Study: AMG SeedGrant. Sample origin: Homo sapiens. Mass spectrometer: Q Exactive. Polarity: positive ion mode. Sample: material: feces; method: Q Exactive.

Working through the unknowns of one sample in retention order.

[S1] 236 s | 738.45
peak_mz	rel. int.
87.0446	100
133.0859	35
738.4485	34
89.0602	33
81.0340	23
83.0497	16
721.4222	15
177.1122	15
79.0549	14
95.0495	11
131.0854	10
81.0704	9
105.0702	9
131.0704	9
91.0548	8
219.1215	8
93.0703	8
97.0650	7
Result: By mass alone: 131.0854 C10H11+, 95.0495 C6H7O+, 89.0602 C4H9O2+, 87.0446 C4H7O2+, 83.0497 C5H7O+, 81.0704 C6H9+, 81.0340 C5H5O+, 79.0549 C6H7+.

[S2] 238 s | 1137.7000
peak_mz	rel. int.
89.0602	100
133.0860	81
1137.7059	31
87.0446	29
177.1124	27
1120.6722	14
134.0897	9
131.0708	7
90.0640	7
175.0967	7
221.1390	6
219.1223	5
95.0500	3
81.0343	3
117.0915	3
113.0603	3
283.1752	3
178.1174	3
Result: Tentatively OCCOCCOCCOCCOCCOCCOCCOCCOCCOCCOCCOCCOCCOCCOCCOCCOCCOCCOCCOCCOCCOCCOCCOCCOCCO (C50H102O26, [M+NH4]+). The selected precursor is its M+1 isotope peak. Estimated probability 0.61.

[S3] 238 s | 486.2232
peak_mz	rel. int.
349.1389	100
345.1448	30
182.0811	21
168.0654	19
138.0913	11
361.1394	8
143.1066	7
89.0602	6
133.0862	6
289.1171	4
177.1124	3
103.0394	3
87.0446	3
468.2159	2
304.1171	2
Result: By mass alone: 89.0602 C4H9O2+.

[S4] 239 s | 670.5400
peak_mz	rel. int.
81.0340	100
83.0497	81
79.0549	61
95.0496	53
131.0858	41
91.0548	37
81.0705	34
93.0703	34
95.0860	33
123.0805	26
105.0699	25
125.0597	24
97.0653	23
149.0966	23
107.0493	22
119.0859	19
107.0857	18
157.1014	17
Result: By mass alone: 131.0858 C10H11+, 95.0496 C6H7O+, 93.0703 C7H9+, 91.0548 C7H7+, 83.0497 C5H7O+, 81.0705 C6H9+, 81.0340 C5H5O+, 79.0549 C6H7+.

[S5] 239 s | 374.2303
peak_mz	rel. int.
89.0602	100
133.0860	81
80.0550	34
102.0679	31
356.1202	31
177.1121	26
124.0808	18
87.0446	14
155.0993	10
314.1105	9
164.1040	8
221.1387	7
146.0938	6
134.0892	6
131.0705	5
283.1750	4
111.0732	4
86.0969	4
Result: By mass alone: 131.0705 C6H11O3+, 89.0602 C4H9O2+, 87.0446 C4H7O2+.

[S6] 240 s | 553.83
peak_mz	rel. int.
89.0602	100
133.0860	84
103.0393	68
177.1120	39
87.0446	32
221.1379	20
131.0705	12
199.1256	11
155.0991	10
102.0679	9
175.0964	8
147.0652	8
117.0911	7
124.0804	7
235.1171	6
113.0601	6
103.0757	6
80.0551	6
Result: By mass alone: 131.0705 C6H11O3+, 117.0911 C6H13O2+, 113.0601 C6H9O2+, 103.0757 C5H11O2+, 103.0393 C4H7O3+, 89.0602 C4H9O2+, 87.0446 C4H7O2+.

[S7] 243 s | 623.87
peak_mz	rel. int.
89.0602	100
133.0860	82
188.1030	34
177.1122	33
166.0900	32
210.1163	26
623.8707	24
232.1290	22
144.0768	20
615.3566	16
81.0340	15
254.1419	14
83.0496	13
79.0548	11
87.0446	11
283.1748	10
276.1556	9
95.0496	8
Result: By mass alone: 144.0768 C5H10N3O2+, 95.0496 C6H7O+, 89.0602 C4H9O2+, 87.0446 C4H7O2+, 83.0496 C5H7O+, 81.0340 C5H5O+, 79.0548 C6H7+.

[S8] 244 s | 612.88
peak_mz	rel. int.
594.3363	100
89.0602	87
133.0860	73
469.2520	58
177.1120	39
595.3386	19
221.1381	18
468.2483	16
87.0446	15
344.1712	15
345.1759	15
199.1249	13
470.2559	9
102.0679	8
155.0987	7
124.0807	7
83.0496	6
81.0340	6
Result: By mass alone: 89.0602 C4H9O2+, 87.0446 C4H7O2+, 83.0496 C5H7O+, 81.0340 C5H5O+.

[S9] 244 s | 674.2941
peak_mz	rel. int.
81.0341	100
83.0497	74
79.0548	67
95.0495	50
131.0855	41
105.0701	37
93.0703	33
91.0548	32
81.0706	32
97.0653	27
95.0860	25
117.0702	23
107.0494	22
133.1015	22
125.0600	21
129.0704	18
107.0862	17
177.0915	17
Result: By mass alone: 131.0855 C10H11+, 105.0701 C8H9+, 95.0495 C6H7O+, 93.0703 C7H9+, 91.0548 C7H7+, 83.0497 C5H7O+, 81.0341 C5H5O+, 79.0548 C6H7+.

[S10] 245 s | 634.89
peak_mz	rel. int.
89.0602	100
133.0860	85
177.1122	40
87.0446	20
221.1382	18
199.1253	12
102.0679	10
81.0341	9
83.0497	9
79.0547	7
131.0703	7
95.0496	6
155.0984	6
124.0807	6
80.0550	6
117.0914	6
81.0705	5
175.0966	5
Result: By mass alone: 117.0914 C6H13O2+, 95.0496 C6H7O+, 89.0602 C4H9O2+, 87.0446 C4H7O2+, 83.0497 C5H7O+, 81.0705 C6H9+, 81.0341 C5H5O+, 79.0547 C6H7+.

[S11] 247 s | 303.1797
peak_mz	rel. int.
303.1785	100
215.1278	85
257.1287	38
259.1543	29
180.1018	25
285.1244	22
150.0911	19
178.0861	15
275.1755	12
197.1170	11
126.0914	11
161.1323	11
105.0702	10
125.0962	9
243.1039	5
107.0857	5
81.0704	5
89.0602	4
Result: By mass alone: 126.0914 C7H12NO+, 125.0962 C8H13O+, 107.0857 C8H11+, 105.0702 C8H9+, 89.0602 C4H9O2+, 81.0704 C6H9+.

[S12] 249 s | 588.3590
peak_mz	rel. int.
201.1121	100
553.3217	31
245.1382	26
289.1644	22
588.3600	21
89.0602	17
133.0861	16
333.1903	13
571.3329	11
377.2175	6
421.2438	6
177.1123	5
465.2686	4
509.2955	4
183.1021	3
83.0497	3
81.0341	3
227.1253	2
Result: By mass alone: 89.0602 C4H9O2+.

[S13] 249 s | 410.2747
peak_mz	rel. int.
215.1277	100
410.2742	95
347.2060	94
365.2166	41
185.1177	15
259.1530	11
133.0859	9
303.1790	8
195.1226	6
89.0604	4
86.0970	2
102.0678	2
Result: No confident match or formula.

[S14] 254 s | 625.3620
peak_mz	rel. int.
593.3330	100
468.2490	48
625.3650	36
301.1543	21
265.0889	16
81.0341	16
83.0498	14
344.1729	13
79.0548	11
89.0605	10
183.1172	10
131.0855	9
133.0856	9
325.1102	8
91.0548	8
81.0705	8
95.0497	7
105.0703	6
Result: By mass alone: 131.0855 C10H11+, 95.0497 C6H7O+, 91.0548 C7H7+, 89.0605 C4H9O2+, 83.0498 C5H7O+, 81.0705 C6H9+, 81.0341 C5H5O+, 79.0548 C6H7+.

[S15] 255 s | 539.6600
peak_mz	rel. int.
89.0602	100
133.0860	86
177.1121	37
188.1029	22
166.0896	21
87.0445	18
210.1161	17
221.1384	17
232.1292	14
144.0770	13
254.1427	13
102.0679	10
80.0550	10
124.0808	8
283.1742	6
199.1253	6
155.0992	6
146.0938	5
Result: By mass alone: 89.0602 C4H9O2+, 87.0445 C4H7O2+.

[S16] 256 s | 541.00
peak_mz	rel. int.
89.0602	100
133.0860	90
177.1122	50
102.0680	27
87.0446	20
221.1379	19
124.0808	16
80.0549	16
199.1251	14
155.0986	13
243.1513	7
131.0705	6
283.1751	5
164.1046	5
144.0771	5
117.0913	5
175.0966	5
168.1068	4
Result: By mass alone: 131.0705 C6H11O3+, 89.0602 C4H9O2+, 87.0446 C4H7O2+.

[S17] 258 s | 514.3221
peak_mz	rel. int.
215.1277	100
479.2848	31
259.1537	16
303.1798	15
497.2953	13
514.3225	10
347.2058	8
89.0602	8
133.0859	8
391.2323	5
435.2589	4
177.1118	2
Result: By mass alone: 89.0602 C4H9O2+.

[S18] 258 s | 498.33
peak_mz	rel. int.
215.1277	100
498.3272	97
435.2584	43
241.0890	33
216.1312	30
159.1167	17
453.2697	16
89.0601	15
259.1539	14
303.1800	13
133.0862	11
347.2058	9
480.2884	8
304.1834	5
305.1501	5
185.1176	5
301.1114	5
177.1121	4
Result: By mass alone: 159.1167 C12H15+, 89.0601 C4H9O2+.

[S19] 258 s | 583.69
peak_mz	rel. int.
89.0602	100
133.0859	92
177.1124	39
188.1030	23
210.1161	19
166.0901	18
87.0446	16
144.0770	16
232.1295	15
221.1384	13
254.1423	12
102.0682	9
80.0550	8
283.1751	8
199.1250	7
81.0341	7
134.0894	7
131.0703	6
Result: By mass alone: 131.0703 C6H11O3+, 89.0602 C4H9O2+, 87.0446 C4H7O2+, 81.0341 C5H5O+.

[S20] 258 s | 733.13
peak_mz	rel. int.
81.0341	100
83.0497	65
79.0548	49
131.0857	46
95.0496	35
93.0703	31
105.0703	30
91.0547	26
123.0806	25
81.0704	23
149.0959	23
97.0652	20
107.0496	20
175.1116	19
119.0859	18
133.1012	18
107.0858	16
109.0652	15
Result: By mass alone: 131.0857 C10H11+, 105.0703 C8H9+, 95.0496 C6H7O+, 93.0703 C7H9+, 91.0547 C7H7+, 83.0497 C5H7O+, 81.0341 C5H5O+, 79.0548 C6H7+.

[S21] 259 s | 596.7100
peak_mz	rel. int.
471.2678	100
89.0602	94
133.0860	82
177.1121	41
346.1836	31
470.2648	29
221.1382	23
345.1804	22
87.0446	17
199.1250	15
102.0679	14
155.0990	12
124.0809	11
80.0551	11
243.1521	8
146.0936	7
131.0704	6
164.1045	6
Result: By mass alone: 131.0704 C6H11O3+, 89.0602 C4H9O2+, 87.0446 C4H7O2+.

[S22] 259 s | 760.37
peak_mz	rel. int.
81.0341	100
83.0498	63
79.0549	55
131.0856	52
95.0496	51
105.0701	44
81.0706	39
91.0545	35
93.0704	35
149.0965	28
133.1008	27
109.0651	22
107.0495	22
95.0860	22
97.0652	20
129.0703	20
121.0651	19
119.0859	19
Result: By mass alone: 131.0856 C10H11+, 105.0701 C8H9+, 95.0496 C6H7O+, 91.0545 C7H7+, 83.0498 C5H7O+, 81.0706 C6H9+, 81.0341 C5H5O+, 79.0549 C6H7+.

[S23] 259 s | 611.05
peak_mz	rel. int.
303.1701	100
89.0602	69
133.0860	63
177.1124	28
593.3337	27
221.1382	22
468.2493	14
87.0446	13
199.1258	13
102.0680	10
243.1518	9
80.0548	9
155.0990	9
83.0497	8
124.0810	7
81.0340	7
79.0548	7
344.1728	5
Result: By mass alone: 89.0602 C4H9O2+, 87.0446 C4H7O2+, 83.0497 C5H7O+, 81.0340 C5H5O+, 79.0548 C6H7+.

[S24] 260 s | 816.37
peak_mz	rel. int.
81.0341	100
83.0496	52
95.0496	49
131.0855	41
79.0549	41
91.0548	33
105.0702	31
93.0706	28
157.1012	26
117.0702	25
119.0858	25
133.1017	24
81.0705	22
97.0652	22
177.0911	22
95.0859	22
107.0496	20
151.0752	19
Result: By mass alone: 131.0855 C10H11+, 105.0702 C8H9+, 95.0496 C6H7O+, 93.0706 C7H9+, 91.0548 C7H7+, 83.0496 C5H7O+, 81.0341 C5H5O+, 79.0549 C6H7+.

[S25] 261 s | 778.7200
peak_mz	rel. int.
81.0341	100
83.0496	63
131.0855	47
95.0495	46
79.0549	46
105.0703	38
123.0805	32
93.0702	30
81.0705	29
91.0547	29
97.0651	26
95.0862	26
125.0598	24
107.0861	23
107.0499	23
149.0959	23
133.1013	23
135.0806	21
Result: By mass alone: 131.0855 C10H11+, 123.0805 C8H11O+, 105.0703 C8H9+, 95.0495 C6H7O+, 93.0702 C7H9+, 83.0496 C5H7O+, 81.0341 C5H5O+, 79.0549 C6H7+.
